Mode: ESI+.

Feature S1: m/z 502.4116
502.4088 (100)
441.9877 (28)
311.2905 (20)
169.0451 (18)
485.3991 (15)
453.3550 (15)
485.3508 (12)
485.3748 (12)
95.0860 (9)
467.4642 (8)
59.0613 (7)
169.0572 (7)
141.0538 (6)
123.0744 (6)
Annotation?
By mass alone: 95.0860 C7H11+, 59.0613 C2H7N2+. tR 334 s.

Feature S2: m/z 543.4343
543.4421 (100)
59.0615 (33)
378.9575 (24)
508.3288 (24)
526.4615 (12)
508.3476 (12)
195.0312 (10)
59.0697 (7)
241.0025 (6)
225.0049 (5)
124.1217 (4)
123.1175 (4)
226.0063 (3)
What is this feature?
By mass alone: 123.1175 C9H15+, 59.0615 C2H7N2+. tR 334 s.

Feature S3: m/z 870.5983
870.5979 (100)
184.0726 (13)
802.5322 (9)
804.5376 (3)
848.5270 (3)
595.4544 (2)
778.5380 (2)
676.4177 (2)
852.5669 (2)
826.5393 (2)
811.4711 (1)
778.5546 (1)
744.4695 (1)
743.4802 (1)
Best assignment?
Ion formula probably C51H85NO8P+. (p = 0.73). tR 346 s.
Peaks: 184.0726: C5H15NO4P+; 778.5380: C44H77NO8P+ loss of C7H8; 778.5546: C48H77NO5P+ loss of C3H8O3; 802.5322: C50H75O6P+•; 826.5393: C48H77NO8P+ loss of C3H8; 852.5669: C51H81O8P+•; 870.5979: C51H85NO8P+ (precursor)

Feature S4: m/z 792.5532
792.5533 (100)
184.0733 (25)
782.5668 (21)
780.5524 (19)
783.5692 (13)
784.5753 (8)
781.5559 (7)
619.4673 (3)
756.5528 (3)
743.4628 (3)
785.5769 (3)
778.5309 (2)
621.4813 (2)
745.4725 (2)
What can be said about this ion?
Composition C45H79NO8P+; not identified further. tR 351 s.

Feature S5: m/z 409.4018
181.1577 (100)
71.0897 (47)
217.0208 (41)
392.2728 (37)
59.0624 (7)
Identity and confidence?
Ion formula probably C27H53O2+. Another ion of the same compound would help confirm this. tR 360 s.

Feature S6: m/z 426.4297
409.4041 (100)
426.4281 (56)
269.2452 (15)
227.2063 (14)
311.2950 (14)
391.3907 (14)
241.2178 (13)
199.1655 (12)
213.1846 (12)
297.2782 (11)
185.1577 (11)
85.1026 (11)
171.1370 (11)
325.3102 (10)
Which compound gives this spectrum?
Precursor loses NH3 to 409.4041. Ranked ion formulas (unconfirmed): C27H56NO2+ (42% of fragment height). If C27H56NO2+: fragment formulas: 409.4041 C27H53O2+, 325.3102 C21H41O2+, 311.2950 C20H39O2+, 297.2782 C19H37O2+, 241.2178 C15H29O2+, 213.1846 C13H25O2+. tR 362 s.

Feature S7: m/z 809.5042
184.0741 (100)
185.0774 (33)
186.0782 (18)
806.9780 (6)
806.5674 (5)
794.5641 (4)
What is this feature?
Ion formula probably C43H74N2O10P+. Another ion of the same compound would help confirm this. (p = 0.50). tR 368 s.
Peaks: 184.0741: C5H15NO4P+

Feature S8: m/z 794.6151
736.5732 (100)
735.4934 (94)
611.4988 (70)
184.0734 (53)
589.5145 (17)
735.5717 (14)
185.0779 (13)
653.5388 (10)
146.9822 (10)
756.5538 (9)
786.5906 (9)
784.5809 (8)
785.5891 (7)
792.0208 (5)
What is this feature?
Ion formula probably C43H86N3NaO6P+. Another ion of the same compound would help confirm this. tR 391 s.

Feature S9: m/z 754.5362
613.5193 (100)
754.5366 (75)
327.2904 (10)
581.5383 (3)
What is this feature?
Ion formula probably C42H77NO8P+. Likely class: Glycerophospholipids. (p = 0.90). tR 403 s.
Peaks: 327.2904: C20H39O3+; 613.5193: C40H69O4+ loss of C2H8NO4P; 754.5366: C42H77NO8P+ (precursor)

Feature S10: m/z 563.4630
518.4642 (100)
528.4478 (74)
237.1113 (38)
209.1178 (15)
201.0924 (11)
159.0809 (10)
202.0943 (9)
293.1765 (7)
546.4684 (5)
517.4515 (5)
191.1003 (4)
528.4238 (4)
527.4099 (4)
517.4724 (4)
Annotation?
Ranked ion formulas (unconfirmed): C30H63N2O7+ (74% of fragment height). tR 434 s.

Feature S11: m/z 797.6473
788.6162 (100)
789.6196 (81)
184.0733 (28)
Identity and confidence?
Ion formula probably C46H90N2O6P+. A better scan would help confirm this. Some main peaks are unassigned, so the spectrum may be mixed. tR 435 s.

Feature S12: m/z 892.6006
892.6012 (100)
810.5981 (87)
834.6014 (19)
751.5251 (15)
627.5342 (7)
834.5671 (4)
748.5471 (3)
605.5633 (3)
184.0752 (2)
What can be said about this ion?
A weak lead: PS 42:3, C48H88NO10P, [M+Na]+. Another ion of the same compound would help confirm this. (p = 0.86). tR 438 s.

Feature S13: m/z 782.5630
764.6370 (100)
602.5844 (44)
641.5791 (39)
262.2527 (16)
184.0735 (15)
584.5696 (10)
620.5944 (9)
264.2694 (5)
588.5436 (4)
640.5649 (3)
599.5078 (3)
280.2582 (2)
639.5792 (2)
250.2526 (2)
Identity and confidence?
Ion formula probably C44H81NO8P+. Likely class: Glycerophospholipids. (p = 0.77). tR 453 s.
Peaks: 184.0735: C5H15NO4P+; 262.2527: C18H32N+; 264.2694: C18H34N+

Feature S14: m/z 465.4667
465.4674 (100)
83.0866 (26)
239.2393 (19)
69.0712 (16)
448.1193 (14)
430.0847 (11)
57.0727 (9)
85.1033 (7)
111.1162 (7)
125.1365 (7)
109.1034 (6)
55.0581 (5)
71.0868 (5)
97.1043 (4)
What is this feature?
By mass alone: 111.1162 C8H15+, 83.0866 C6H11+, 71.0868 C5H11+, 69.0712 C5H9+. tR 456 s.

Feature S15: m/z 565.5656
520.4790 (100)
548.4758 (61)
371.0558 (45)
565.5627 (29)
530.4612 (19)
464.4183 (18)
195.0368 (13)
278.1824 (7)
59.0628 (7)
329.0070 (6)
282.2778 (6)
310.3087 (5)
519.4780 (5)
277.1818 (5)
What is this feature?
Composition C36H73N2O2+; not identified further. A better scan would help confirm this. Some main peaks are unassigned, so the spectrum may be mixed. tR 469 s.

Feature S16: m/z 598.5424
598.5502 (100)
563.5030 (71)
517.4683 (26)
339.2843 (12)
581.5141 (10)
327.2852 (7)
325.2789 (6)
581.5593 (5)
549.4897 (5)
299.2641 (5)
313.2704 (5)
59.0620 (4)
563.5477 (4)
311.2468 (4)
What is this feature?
Ranked ion formulas (unconfirmed): C36H72NO5+ (51% of fragment height). tR 472 s.

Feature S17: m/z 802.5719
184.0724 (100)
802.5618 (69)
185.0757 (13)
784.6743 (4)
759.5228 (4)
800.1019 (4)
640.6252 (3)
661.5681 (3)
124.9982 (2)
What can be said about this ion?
Ion formula probably C45H82NNaO7P+. Likely class: Glycerophospholipids. Another ion of the same compound would help confirm this. (p = 0.89). tR 474 s.
Peaks: 184.0724: C9H12O4+•

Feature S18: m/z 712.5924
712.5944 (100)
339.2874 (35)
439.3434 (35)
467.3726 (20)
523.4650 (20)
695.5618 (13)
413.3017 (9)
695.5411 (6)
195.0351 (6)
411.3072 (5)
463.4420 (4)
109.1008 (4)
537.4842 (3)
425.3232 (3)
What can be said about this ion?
By mass alone: 109.1008 C8H13+. tR 477 s.

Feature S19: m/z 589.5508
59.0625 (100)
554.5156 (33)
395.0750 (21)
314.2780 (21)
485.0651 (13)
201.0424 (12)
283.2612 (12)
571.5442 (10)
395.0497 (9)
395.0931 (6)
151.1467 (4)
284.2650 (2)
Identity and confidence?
Precursor loses H2O to 571.5442, H2O + NH3 to 554.5156. tR 480 s.

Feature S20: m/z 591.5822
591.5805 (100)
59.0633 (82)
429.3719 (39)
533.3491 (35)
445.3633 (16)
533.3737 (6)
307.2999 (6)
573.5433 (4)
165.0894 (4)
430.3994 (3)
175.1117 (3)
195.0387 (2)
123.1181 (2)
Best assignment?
Composition C38H75N2O2+; not identified further. Another ion of the same compound would help confirm this. tR 485 s.

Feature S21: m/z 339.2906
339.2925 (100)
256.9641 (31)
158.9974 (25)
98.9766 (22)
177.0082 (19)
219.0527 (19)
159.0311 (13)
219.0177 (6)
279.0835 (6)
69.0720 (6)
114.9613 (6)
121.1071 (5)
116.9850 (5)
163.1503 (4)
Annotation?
Ion formula probably C21H39O3+. May be an in-source fragment. tR 489 s.

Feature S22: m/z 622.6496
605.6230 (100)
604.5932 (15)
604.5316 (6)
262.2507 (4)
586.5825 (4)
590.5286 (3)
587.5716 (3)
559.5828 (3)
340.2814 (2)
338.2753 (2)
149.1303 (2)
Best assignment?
Ion formula probably C41H84NO2+. (p = 0.84). tR 490 s.
Peaks: 605.6230: C41H81O2+ loss of NH3

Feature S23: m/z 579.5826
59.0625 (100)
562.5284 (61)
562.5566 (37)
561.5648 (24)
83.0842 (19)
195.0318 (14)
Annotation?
Ion formula probably C37H75N2O2+. Another ion of the same compound would help confirm this. tR 493 s.

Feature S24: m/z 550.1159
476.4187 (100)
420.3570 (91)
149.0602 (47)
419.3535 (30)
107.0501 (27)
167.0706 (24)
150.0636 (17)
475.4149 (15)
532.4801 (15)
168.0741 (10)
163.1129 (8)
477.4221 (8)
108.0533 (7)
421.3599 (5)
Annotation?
By mass alone: 163.1129 C11H15O+, 107.0501 C7H7O+. tR 497 s.

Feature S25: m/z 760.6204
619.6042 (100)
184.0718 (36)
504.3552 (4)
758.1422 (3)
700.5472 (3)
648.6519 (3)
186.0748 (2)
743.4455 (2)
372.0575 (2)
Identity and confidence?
Ion formula probably C43H87NO7P+. Likely class: Glycerophospholipids. (p = 0.82). tR 498 s.
Peaks: 619.6042: C41H79O3+ loss of C2H8NO4P

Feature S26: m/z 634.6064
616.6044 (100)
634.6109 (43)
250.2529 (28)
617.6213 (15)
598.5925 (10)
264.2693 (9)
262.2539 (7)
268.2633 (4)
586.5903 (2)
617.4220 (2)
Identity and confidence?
C41H80NO3+; most likely C41H79NO3 as [M+H]+. No structure assigned. Likely class: Sphingolipids. (p = 0.98). tR 502 s.
Peaks: 250.2529: C17H32N+; 262.2539: C18H32N+; 264.2693: C18H34N+; 598.5925: C41H76NO+ loss of 2 H2O; 616.6044: C41H78NO2+ loss of H2O; 634.6109: C41H80NO3+ (precursor)

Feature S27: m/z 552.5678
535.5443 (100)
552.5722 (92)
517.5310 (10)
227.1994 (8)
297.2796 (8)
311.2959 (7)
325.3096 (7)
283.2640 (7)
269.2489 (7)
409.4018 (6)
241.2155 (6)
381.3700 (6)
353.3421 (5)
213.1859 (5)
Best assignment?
Ion formula probably C36H74NO2+. (p = 0.64). tR 503 s.
Peaks: 213.1859: C13H25O2+; 241.2155: C15H29O2+; 269.2489: C17H33O2+; 283.2640: C18H35O2+; 297.2796: C19H37O2+; 311.2959: C20H39O2+; 325.3096: C21H41O2+; 353.3421: C23H45O2+ loss of C13H29N; 535.5443: C36H71O2+ loss of NH3; 552.5722: C36H74NO2+ (precursor)

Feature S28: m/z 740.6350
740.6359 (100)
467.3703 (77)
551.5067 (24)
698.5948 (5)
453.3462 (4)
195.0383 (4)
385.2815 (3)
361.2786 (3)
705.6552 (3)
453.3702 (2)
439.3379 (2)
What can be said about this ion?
Composition C44H86NO7+; not identified further. tR 509 s.

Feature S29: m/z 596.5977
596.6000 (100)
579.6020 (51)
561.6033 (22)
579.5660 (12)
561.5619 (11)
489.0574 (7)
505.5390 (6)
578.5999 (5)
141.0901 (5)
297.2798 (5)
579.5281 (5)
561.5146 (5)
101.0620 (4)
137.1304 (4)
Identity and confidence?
Precursor loses H2O + NH3 to 561.5619, C3H9NO2 to 505.5390. tR 522 s.

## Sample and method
Organism: Mus musculus
Health: diabetic
Material: Plasma
Genotype: db/db diabetic
Method: positive ion mode
Title: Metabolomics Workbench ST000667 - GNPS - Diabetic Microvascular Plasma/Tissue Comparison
